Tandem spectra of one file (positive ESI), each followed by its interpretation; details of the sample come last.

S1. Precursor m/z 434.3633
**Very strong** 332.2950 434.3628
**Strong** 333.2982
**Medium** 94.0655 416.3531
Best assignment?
Ion formula probably C27H48NO3+. Confidence 0.85. Elutes at 16.2 min.
Peak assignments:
- 434.3628 C27H48NO3+ (precursor)
- 416.3531 C27H46NO2+ loss of H2O
- 332.2950 C22H38NO+ loss of C5H10O2
- 94.0655 C6H8N+

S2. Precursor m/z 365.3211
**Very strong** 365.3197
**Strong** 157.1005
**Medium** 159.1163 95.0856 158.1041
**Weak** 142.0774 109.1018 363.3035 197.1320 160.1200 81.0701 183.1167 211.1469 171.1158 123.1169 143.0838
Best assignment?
Ion formula probably C27H41+. Confidence 0.82. Elutes at 16.0 min.
Peak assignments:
- 365.3197 C27H41+ (precursor)
- 197.1320 C15H17+ loss of C12H24
- 183.1167 C14H15+ loss of C13H26
- 159.1163 C12H15+
- 157.1005 C12H13+
- 109.1018 C8H13+
- 95.0856 C7H11+
- 81.0701 C6H9+

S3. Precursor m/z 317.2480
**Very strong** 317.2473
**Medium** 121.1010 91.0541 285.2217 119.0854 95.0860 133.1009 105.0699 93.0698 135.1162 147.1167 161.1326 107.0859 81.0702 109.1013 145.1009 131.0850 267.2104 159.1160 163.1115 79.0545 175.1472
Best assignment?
Tentatively the lipid FA 20:5 methyl ester (C21H32O2, [M+H]+). Confidence 0.57. Elutes at 15.5 min.
Peak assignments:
- 317.2473 C21H33O2+ (precursor)
- 285.2217 C20H29O+ loss of CH4O
- 267.2104 C20H27+ loss of CH6O2
- 175.1472 C13H19+ loss of C8H14O2
- 163.1115 C11H15O+ loss of C10H18O
- 161.1326 C12H17+ loss of C9H16O2
- 159.1160 C12H15+ loss of C9H18O2
- 147.1167 C11H15+ loss of C10H18O2
- 145.1009 C11H13+ loss of C10H20O2
- 135.1162 C10H15+ loss of C11H18O2
- 133.1009 C10H13+ loss of C11H20O2
- 131.0850 C10H11+ loss of C11H22O2
- 121.1010 C9H13+ loss of C12H20O2
- 119.0854 C9H11+ loss of C12H22O2
- 109.1013 C8H13+
- 107.0859 C8H11+
- 105.0699 C8H9+
- 95.0860 C7H11+
- 93.0698 C7H9+
- 91.0541 C7H7+
- 81.0702 C6H9+
- 79.0545 C6H7+

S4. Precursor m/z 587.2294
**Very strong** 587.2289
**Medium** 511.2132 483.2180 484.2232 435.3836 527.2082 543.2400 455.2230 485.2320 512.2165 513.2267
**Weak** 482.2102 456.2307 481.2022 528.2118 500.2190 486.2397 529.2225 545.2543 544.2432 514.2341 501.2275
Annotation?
Mass differences fit CO2 to 543.2400, C2H4O2 to 527.2082, C3H2O3 to 501.2275. Formula: undetermined. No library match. Elutes at 15.4 min.

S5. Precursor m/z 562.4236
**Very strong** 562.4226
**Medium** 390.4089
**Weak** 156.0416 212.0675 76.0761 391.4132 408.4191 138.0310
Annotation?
Tentatively the lipid LPE O-25:2 (C30H60NO6P, [M+H]+). Confidence 0.66. Elutes at 15.8 min.
Peak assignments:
- 562.4226 C30H61NO6P+ (precursor)
- 408.4191 C27H54NO+ loss of C3H7O5P
- 390.4089 C27H52N+ loss of C3H9O6P
- 212.0675 C6H15NO5P+
- 156.0416 C3H11NO4P+
- 138.0310 C3H9NO3P+
- 76.0761 C3H10NO+

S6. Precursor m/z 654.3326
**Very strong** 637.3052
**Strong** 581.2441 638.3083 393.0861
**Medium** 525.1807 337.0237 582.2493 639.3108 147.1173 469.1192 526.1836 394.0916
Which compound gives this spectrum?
Ion formula probably C33H54NO8P2+. This spectrum alone may not be enough to confirm it. Confidence 0.64. Elutes at 15.1 min.
Structure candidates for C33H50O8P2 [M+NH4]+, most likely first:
- CC(C)(C)c1ccc(OP2(=O)OCC3(CO2)COP(=O)(Oc2ccc(C(C)(C)C)cc2C(C)(C)C)OC3)c(C(C)(C)C)c1 (0.30)
- not listed (0.70)
Peak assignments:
- 637.3052 C33H51O8P2+ loss of NH3
- 581.2441 C29H43O8P2+ loss of C4H11N
- 525.1807 C25H35O8P2+ loss of C8H19N
- 393.0861 C15H23O8P2+
- 337.0237 C11H15O8P2+
- 147.1173 C11H15+

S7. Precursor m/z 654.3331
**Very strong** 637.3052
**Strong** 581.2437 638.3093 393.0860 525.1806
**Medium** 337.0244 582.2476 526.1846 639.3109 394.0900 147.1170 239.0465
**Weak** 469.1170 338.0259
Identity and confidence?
Ion formula probably C33H54NO8P2+. This spectrum alone may not be enough to confirm it. Confidence 0.55. Elutes at 15.1 min.
Structure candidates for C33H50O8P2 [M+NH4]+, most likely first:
- CC(C)(C)c1ccc(OP2(=O)OCC3(CO2)COP(=O)(Oc2ccc(C(C)(C)C)cc2C(C)(C)C)OC3)c(C(C)(C)C)c1 (0.25)
- not listed (0.75)
Peak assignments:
- 637.3052 C33H51O8P2+ loss of NH3
- 581.2437 C29H43O8P2+ loss of C4H11N
- 525.1806 C25H35O8P2+ loss of C8H19N
- 469.1170 C21H27O8P2+ loss of C12H27N
- 393.0860 C15H23O8P2+
- 337.0244 C11H15O8P2+
- 239.0465 C11H12O4P+
- 147.1170 C11H15+

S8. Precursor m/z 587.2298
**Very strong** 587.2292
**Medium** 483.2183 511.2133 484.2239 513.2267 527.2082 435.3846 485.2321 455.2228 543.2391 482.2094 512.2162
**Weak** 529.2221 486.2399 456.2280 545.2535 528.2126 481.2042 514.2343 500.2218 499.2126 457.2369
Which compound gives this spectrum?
Mass differences fit CO2 to 543.2391, C2H4O2 to 527.2082. Formula: undetermined. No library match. Elutes at 15.3 min.

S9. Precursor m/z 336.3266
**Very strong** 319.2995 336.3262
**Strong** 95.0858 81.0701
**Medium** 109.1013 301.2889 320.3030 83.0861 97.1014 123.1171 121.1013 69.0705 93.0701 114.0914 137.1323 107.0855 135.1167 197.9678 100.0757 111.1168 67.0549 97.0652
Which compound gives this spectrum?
Tentatively the lipid FA 22:2 amide (C22H41NO, [M+H]+). Confidence 0.60. Elutes at 15.9 min.
Peak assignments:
- 336.3262 C22H42NO+ (precursor)
- 319.2995 C22H39O+ loss of NH3
- 301.2889 C22H37+ loss of H2O + NH3
- 137.1323 C10H17+ loss of C12H25NO
- 135.1167 C10H15+
- 123.1171 C9H15+
- 121.1013 C9H13+
- 114.0914 C6H12NO+
- 111.1168 C8H15+
- 109.1013 C8H13+
- 107.0855 C8H11+
- 100.0757 C5H10NO+
- 97.1014 C7H13+
- 97.0652 C6H9O+
- 95.0858 C7H11+
- 93.0701 C7H9+
- 83.0861 C6H11+
- 81.0701 C6H9+
- 69.0705 C5H9+
- 67.0549 C5H7+

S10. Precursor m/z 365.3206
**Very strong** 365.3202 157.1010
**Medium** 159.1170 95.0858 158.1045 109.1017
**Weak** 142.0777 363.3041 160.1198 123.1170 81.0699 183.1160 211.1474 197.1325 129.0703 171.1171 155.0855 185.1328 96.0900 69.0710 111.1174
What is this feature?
Ion formula probably C27H41+. Confidence 0.82. Elutes at 16.1 min.
Peak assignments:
- 365.3202 C27H41+ (precursor)
- 183.1160 C14H15+ loss of C13H26
- 159.1170 C12H15+
- 157.1010 C12H13+
- 123.1170 C9H15+
- 109.1017 C8H13+
- 95.0858 C7H11+
- 81.0699 C6H9+

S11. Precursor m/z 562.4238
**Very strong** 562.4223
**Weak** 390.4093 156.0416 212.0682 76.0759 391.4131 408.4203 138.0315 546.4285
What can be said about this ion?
Tentatively the lipid LPE O-25:2 (C30H60NO6P, [M+H]+). Confidence 0.66. Elutes at 15.8 min.
Peak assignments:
- 562.4223 C30H61NO6P+ (precursor)
- 408.4203 C27H54NO+ loss of C3H7O5P
- 390.4093 C27H52N+ loss of C3H9O6P
- 212.0682 C6H15NO5P+
- 156.0416 C3H11NO4P+
- 138.0315 C3H9NO3P+
- 76.0759 C3H10NO+

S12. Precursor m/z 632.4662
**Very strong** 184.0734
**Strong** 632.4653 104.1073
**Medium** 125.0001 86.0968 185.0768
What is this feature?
Likely the lipid LPC 26:2 (C34H66NO7P, [M+H]+). Confidence 0.71. Elutes at 16.2 min.
Peak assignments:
- 632.4653 C34H67NO7P+ (precursor)
- 184.0734 C5H15NO4P+
- 125.0001 C2H6O4P+
- 104.1073 C5H14NO+
- 86.0968 C5H12N+

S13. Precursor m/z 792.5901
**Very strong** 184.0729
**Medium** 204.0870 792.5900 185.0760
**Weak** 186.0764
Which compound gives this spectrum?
Likely formula C46H82NO7P ([M+H]+, ion C46H83NO7P+). Likely class: Glycerophospholipids. Confidence 0.89. Elutes at 15.1 min.
Peak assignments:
- 792.5900 C46H83NO7P+ (precursor)
- 184.0729 C5H15NO4P+

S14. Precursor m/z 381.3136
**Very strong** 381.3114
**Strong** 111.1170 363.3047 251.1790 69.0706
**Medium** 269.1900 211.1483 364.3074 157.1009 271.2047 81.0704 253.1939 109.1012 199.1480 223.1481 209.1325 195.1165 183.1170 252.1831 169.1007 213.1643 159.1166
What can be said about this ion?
Low-mass fragments fit 169.1007 C13H13+, 159.1166 C12H15+, 157.1009 C12H13+, 111.1170 C8H15+, 109.1012 C8H13+. Formula: undetermined. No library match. Elutes at 15.4 min.

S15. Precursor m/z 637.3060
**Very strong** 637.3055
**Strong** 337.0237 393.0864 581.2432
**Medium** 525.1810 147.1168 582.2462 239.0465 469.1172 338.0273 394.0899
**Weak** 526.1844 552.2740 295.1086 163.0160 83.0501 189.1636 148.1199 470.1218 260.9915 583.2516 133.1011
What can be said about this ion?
Ion formula probably C33H51O8P2+. Confidence 0.58. Elutes at 14.9 min.
Structure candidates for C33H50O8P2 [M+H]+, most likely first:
- CC(C)(C)c1ccc(OP2(=O)OCC3(CO2)COP(=O)(Oc2ccc(C(C)(C)C)cc2C(C)(C)C)OC3)c(C(C)(C)C)c1 (0.47)
- not listed (0.53)
Peak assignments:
- 637.3055 C33H51O8P2+ (precursor)
- 581.2432 C29H43O8P2+ loss of C4H8
- 525.1810 C25H35O8P2+ loss of C8H16
- 469.1172 C21H27O8P2+ loss of C12H24
- 393.0864 C15H23O8P2+
- 337.0237 C11H15O8P2+
- 295.1086 C15H20O4P+
- 239.0465 C11H12O4P+
- 189.1636 C14H21+
- 163.0160 C5H8O4P+
- 147.1168 C11H15+

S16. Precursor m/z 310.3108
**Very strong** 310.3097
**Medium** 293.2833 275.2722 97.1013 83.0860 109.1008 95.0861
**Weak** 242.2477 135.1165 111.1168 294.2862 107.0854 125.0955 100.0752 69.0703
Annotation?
Likely formula C20H39NO ([M+H]+, ion C20H40NO+). Confidence 0.83. Elutes at 15.5 min.
Peak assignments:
- 310.3097 C20H40NO+ (precursor)
- 293.2833 C20H37O+ loss of NH3
- 275.2722 C20H35+ loss of H2O + NH3
- 242.2477 C15H32NO+ loss of C5H8
- 135.1165 C10H15+ loss of C10H25NO
- 125.0955 C8H13O+ loss of C12H27N
- 111.1168 C8H15+ loss of C12H25NO
- 109.1008 C8H13+
- 107.0854 C8H11+
- 100.0752 C5H10NO+
- 97.1013 C7H13+
- 95.0861 C7H11+
- 83.0860 C6H11+
- 69.0703 C5H9+

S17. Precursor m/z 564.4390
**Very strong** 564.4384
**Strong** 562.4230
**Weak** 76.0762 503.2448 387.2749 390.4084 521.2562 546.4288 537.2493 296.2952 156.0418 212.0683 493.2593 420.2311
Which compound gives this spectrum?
Ion formula probably C30H63NO6P+. Elutes at 15.7 min.

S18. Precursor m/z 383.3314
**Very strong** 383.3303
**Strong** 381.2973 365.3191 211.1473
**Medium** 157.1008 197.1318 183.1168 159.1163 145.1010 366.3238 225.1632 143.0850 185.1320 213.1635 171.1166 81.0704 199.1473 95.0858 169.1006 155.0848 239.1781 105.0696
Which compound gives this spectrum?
The ion is C27H43O+. Likely class: Steroids and steroid derivatives. Confidence 1.00. Elutes at 15.8 min.
Structure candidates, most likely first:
- CC(C)CCCC(C)C1CC=C2C3=C(CCC21C)C1(C)CCC(O)CC1=CC3 as [M+H]+ (0.08)
- CC(C)CCCC(C)C1CCC2C3C(O)C=C4CC(O)CCC4(C)C3CC(O)C12C as [M+H-2H2O]+ (0.06)
- not listed (0.86)
Peak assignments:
- 383.3303 C27H43O+ (precursor)
- 365.3191 C27H41+ loss of H2O
- 225.1632 C17H21+ loss of C10H22O
- 213.1635 C16H21+ loss of C11H22O
- 211.1473 C16H19+ loss of C11H24O
- 199.1473 C15H19+ loss of C12H24O
- 197.1318 C15H17+ loss of C12H26O
- 185.1320 C14H17+ loss of C13H26O
- 183.1168 C14H15+
- 171.1166 C13H15+
- 169.1006 C13H13+
- 159.1163 C12H15+
- 157.1008 C12H13+
- 155.0848 C12H11+
- 145.1010 C11H13+
- 143.0850 C11H11+
- 105.0696 C8H9+
- 95.0858 C7H11+
- 81.0704 C6H9+

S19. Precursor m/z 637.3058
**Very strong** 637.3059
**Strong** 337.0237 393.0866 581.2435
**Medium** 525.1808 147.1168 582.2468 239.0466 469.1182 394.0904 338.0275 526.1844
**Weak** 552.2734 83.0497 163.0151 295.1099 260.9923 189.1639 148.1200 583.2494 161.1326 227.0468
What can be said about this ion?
Ion formula probably C33H51O8P2+. Confidence 0.58. Elutes at 15.0 min.
Structure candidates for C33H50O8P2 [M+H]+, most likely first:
- CC(C)(C)c1ccc(OP2(=O)OCC3(CO2)COP(=O)(Oc2ccc(C(C)(C)C)cc2C(C)(C)C)OC3)c(C(C)(C)C)c1 (0.47)
- not listed (0.53)
Peak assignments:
- 637.3059 C33H51O8P2+ (precursor)
- 581.2435 C29H43O8P2+ loss of C4H8
- 525.1808 C25H35O8P2+ loss of C8H16
- 469.1182 C21H27O8P2+ loss of C12H24
- 393.0866 C15H23O8P2+
- 337.0237 C11H15O8P2+
- 295.1099 C15H20O4P+
- 260.9923 C5H11O8P2+
- 239.0466 C11H12O4P+
- 163.0151 C5H8O4P+
- 147.1168 C11H15+
- 83.0497 C5H7O+

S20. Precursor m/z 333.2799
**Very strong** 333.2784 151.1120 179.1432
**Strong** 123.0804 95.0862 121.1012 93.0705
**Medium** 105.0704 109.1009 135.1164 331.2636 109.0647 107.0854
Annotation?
Ion formula probably C22H37O2+. Confidence 0.74. Elutes at 15.5 min.
Peak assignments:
- 333.2784 C22H37O2+ (precursor)
- 179.1432 C12H19O+ loss of C10H18O
- 151.1120 C10H15O+ loss of C12H22O
- 135.1164 C10H15+ loss of C12H22O2
- 123.0804 C8H11O+
- 121.1012 C9H13+
- 109.1009 C8H13+
- 109.0647 C7H9O+
- 107.0854 C8H11+
- 105.0704 C8H9+
- 95.0862 C7H11+
- 93.0705 C7H9+

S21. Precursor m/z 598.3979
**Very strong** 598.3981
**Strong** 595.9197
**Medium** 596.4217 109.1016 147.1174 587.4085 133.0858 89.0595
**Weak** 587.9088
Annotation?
Low-mass fragments fit 133.0858 C6H13O3+, 109.1016 C8H13+, 89.0595 C4H9O2+. Formula: undetermined. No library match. Elutes at 16.2 min.

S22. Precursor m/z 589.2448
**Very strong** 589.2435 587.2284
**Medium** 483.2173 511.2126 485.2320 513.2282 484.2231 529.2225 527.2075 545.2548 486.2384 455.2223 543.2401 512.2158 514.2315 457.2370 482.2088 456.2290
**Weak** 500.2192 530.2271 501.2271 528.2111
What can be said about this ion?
Ion formula probably C35H33N4O5+. Elutes at 15.3 min.

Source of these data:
Organism or sample type: Verongula (sponge)
Method: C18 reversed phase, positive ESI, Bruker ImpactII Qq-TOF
Extract: dichloromethane-methanol (1:1)
Material: frozen sponge tissue
Dataset: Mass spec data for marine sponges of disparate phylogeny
